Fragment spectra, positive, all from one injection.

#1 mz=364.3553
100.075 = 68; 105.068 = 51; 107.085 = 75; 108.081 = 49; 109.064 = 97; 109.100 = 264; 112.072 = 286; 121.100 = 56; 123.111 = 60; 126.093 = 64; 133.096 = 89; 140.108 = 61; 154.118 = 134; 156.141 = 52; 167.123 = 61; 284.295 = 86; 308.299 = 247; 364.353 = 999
By mass alone: 109.100 C8H13+, 108.081 C7H10N+, 107.085 C8H11+. No formula scored well. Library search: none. Observed at 16.8 min.

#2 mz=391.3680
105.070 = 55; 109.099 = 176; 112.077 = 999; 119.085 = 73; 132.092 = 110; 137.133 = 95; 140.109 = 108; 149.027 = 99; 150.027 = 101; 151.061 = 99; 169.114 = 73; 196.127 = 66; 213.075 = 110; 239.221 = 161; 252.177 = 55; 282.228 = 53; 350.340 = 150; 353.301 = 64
By mass alone: 137.133 C10H17+, 119.085 C9H11+, 105.070 C8H9+. No formula scored well. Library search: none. Observed at 15.9 min.

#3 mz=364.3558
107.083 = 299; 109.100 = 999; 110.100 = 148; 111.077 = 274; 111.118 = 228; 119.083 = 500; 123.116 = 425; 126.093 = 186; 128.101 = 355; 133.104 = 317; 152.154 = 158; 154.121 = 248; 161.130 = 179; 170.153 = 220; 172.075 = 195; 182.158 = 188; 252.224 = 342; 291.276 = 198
Ion formula probably C24H46NO+. Observed at 15.9 min.

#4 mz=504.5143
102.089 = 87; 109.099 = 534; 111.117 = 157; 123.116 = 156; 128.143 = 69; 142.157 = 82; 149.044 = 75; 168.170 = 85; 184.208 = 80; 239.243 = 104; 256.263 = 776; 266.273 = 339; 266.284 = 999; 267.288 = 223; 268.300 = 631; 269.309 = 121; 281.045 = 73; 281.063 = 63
Ion formula probably C34H66NO+. Estimated probability 0.58. Observed at 16.7 min.
Ranked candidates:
- N-[(E,2S,3R)-3-hydroxyoctadec-4-en-2-yl]hexadecanamide, CCCCCCCCCCCCCC=CC(O)C(C)NC(=O)CCCCCCCCCCCCCCC as [M+H-H2O]+, p=0.20
- N-[(9Z,12Z)-octadeca-9,12-dienyl]hexadecanamide, CCCCCC=CCC=CCCCCCCCCNC(=O)CCCCCCCCCCCCCCC as [M+H]+, p=0.14
- none of these, p=0.66
Peak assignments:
- 102.089 C5H12NO+
- 109.099 C8H13+
- 111.117 C8H15+
- 123.116 C9H15+
- 128.143 C8H18N+
- 142.157 C9H20N+
- 256.263 C16H34NO+
- 266.284 C18H36N+
- 268.300 C18H38N+

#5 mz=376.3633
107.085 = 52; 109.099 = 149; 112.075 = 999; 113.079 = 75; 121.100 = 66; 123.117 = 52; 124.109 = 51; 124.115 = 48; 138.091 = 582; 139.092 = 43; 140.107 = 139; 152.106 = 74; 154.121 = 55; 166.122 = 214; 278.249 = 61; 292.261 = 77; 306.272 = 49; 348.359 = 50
By mass alone: 138.091 C8H12NO+, 123.117 C9H15+, 121.100 C9H13+, 107.085 C8H11+. No formula scored well. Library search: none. Observed at 16.9 min.

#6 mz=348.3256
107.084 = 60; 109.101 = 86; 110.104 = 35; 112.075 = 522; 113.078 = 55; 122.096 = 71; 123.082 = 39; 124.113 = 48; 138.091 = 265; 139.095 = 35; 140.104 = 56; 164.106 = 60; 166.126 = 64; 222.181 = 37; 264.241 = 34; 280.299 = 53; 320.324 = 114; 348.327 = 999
Ion formula probably C23H42NO+. This scan alone may not settle the call. Estimated probability 0.82. Observed at 16.4 min.
Peak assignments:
- 107.084 C8H11+
- 109.101 C8H13+
- 112.075 C6H10NO+
- 122.096 C8H12N+
- 124.113 C8H14N+
- 138.091 C8H12NO+
- 164.106 C10H14NO+
- 280.299 C19H38N+ loss of C4H4O
- 348.327 precursor

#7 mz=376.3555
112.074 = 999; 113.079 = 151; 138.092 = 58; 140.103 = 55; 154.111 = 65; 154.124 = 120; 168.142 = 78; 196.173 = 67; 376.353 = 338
A weak lead: FA 20:2 amide of piperidine, C25H45NO, [M+H]+. This scan alone may not settle the call. Estimated probability 0.57. Observed at 16.8 min.
Peak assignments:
- 112.074 C6H10NO+
- 376.353 precursor

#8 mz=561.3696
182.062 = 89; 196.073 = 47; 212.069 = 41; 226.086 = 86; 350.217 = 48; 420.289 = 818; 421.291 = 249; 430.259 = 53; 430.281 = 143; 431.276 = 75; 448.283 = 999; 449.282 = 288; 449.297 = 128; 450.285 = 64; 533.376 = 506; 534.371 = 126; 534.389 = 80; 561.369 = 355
Losses from the precursor: CO to 533.376. Formula candidates: C32H53N2O4S+, score 0.11. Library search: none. Observed at 16.4 min.

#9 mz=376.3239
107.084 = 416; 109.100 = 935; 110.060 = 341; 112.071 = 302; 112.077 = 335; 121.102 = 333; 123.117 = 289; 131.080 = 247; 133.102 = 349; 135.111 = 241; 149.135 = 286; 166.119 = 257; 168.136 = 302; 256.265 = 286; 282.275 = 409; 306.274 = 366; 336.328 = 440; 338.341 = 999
By mass alone: 135.111 C5H15N2O2+, 131.080 C5H11N2O2+, 123.117 C9H15+, 109.100 C8H13+. No formula scored well. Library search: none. Observed at 15.9 min.

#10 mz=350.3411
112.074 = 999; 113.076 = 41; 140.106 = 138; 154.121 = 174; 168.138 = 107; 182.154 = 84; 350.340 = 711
Probably FA 18:1 amide of piperidine, C23H43NO, as [M+H]+. Estimated probability 0.86. Observed at 16.1 min.
Peak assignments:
- 112.074 C6H10NO+
- 140.106 C8H14NO+
- 154.121 C9H16NO+
- 168.138 C10H18NO+
- 182.154 C11H20NO+
- 350.340 precursor

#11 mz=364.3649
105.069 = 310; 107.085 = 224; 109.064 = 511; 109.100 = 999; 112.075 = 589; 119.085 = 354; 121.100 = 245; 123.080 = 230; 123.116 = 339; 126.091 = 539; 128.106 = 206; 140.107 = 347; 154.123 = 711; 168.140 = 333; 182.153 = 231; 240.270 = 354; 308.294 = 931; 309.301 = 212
By mass alone: 154.123 C9H16NO+, 140.107 C8H14NO+, 126.091 C7H12NO+, 123.116 C9H15+, 121.100 C9H13+, 119.085 C9H11+, 107.085 C8H11+, 105.069 C8H9+. No formula scored well. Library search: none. Observed at 16.6 min.

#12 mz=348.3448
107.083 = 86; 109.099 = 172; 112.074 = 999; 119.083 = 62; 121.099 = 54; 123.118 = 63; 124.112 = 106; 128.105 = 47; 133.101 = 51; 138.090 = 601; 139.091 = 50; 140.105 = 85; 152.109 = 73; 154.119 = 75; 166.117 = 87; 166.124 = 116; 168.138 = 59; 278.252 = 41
By mass alone: 133.101 C10H13+, 124.112 C8H14N+. No formula scored well. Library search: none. Observed at 15.7 min.

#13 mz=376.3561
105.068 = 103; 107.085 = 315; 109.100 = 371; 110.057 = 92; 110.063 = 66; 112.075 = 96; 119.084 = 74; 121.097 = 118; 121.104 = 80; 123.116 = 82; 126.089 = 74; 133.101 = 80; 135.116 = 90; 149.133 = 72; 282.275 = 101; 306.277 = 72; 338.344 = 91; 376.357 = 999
Ion formula probably C25H46NO+. This scan alone may not settle the call. Estimated probability 0.73. Observed at 15.8 min.
Peak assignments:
- 105.068 C8H9+
- 107.085 C8H11+
- 109.100 C8H13+
- 112.075 C6H10NO+
- 119.084 C9H11+
- 123.116 C9H15+
- 133.101 C10H13+
- 135.116 C10H15+
- 149.133 C11H17+
- 282.275 C18H36NO+ loss of C7H10
- 306.277 C20H36NO+ loss of C5H10
- 376.357 precursor

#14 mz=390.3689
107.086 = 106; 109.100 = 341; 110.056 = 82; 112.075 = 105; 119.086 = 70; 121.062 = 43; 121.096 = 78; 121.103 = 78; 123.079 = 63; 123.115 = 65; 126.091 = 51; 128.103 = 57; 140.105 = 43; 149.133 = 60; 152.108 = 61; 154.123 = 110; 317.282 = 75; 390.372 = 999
By mass alone: 154.123 C9H16NO+, 121.096 C4H13N2O2+, 119.086 C9H11+. No formula scored well. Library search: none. Observed at 16.5 min.

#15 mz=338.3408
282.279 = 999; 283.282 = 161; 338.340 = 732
Ion formula probably C22H44NO+. This scan alone may not settle the call. Estimated probability 0.83. Observed at 15.8 min.
Peak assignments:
- 282.279 C18H36NO+ loss of C4H8
- 338.340 precursor

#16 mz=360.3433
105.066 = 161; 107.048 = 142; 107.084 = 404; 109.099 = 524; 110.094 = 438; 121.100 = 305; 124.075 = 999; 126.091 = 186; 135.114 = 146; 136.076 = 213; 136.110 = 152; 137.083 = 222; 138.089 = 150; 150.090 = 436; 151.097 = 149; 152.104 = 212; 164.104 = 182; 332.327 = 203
By mass alone: 136.076 C8H10NO+, 121.100 C9H13+. Commonly read as 136.076 (tyrosine immonium), though other structures fit. Formula candidates: C21H46NO3+, score 0.13. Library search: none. Observed at 15.7 min.

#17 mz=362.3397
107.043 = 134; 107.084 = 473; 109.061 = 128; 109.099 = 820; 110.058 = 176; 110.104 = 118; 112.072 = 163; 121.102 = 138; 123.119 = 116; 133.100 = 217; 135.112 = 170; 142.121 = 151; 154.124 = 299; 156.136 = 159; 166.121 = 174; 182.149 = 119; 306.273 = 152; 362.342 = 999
Ion formula probably C24H44NO+. This scan alone may not settle the call. Estimated probability 0.81. Observed at 15.7 min.
Peak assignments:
- 107.084 C8H11+
- 109.099 C8H13+
- 110.058 C6H8NO+
- 121.102 C9H13+
- 133.100 C10H13+
- 142.121 C8H16NO+
- 156.136 C9H18NO+
- 166.121 C10H16NO+
- 362.342 precursor

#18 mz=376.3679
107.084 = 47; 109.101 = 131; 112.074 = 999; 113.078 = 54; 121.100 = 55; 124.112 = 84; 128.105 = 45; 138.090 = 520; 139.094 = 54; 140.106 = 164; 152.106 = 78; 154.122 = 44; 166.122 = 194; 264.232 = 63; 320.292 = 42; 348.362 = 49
By mass alone: 124.112 C8H14N+, 121.100 C9H13+, 109.101 C8H13+. No formula scored well. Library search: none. Observed at 16.9 min.

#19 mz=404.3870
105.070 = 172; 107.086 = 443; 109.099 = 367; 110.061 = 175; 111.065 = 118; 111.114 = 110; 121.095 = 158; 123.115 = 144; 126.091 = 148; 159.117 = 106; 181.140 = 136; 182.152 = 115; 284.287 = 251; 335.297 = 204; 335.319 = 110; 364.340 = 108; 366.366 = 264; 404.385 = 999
Ion formula probably C27H50NO+. Observed at 17.1 min.

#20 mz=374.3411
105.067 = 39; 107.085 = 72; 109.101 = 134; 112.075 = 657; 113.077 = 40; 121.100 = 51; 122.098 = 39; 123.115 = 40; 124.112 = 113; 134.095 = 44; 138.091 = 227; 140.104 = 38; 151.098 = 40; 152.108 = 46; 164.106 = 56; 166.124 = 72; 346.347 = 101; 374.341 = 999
Ion formula probably C25H44NO+. Estimated probability 0.51. Observed at 16.4 min.
Peak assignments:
- 107.085 C8H11+
- 109.101 C8H13+
- 112.075 C6H10NO+
- 121.100 C9H13+
- 124.112 C8H14N+
- 134.095 C9H12N+
- 138.091 C8H12NO+
- 164.106 C10H14NO+
- 346.347 C24H44N+ loss of CO
- 374.341 precursor

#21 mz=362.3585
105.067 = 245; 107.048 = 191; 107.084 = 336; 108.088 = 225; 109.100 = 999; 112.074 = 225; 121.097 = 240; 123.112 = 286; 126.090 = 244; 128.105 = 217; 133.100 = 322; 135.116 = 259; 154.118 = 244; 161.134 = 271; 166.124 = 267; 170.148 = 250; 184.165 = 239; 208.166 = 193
By mass alone: 135.116 C10H15+, 133.100 C10H13+, 109.100 C8H13+. No formula scored well. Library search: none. Observed at 15.7 min.

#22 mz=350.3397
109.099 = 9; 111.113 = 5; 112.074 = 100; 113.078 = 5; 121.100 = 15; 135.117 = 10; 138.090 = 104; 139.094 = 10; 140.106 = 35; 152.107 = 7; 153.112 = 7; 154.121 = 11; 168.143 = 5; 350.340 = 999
A weak lead: FA 18:1 amide of piperidine, C23H43NO, [M+H]+. Estimated probability 0.63. Observed at 16.9 min.
Peak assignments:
- 112.074 C6H10NO+
- 121.100 C9H13+
- 135.117 C10H15+
- 138.090 C8H12NO+
- 140.106 C8H14NO+
- 152.107 C9H14NO+
- 154.121 C9H16NO+
- 350.340 precursor

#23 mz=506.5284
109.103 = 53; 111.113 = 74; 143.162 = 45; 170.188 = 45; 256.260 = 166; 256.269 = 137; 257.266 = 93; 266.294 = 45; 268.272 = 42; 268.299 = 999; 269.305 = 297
Tentatively N-[(Z)-octadec-9-enyl]hexadecanamide, CCCCCCCCC=CCCCCCCCCNC(=O)CCCCCCCCCCCCCCC or a related isomer (C34H67NO, [M+H]+). Estimated probability 0.51. Observed at 16.1 min.
Ranked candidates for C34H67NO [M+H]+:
- N-[(Z)-octadec-9-enyl]hexadecanamide, CCCCCCCCC=CCCCCCCCCNC(=O)CCCCCCCCCCCCCCC, p=0.51
- none of these, p=0.49
Peak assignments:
- 170.188 C11H24N+
- 268.299 C18H38N+

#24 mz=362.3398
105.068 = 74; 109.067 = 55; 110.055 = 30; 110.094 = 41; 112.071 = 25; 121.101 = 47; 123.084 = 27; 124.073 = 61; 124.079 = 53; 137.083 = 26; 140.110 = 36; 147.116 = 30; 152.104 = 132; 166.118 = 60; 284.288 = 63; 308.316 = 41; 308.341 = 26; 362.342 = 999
Ion formula probably C24H44NO+. This scan alone may not settle the call. Observed at 17.0 min.

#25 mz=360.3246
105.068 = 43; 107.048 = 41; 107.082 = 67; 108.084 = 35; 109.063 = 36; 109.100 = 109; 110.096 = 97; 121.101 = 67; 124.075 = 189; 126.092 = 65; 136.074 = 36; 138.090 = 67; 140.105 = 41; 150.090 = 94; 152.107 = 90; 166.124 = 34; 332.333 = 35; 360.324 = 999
Probably FA 20:3 amide of pyrrolidine, C24H41NO, as [M+H]+. Estimated probability 0.73. Observed at 15.6 min.
Peak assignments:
- 105.068 C8H9+
- 107.048 C7H7O+
- 109.063 C7H9O+
- 109.100 C8H13+
- 110.096 C7H12N+
- 121.101 C9H13+
- 124.075 C7H10NO+
- 136.074 C8H10NO+
- 138.090 C8H12NO+
- 150.090 C9H12NO+
- 152.107 C9H14NO+
- 360.324 precursor

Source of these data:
Mass spectrometer: Xevo G2 Q-Tof
Preparation in this study: Plant material extracted with MeOH by sonication for 3 h, dissolved at 2 mg/mL. UPLC BEH C18, water/MeCN with 0.1% formic acid, 5-95% B gradient; Xevo G2 Q-TOF ESI, DDA.
Method: positive ion mode, Xevo G2 Q-TOF, C18 LC-MS/MS
Material: plant
Extract: methanol extract
Dataset: LC-MS/MS data from 337 Medicinal Plants listed in Korean Pharmacopeia
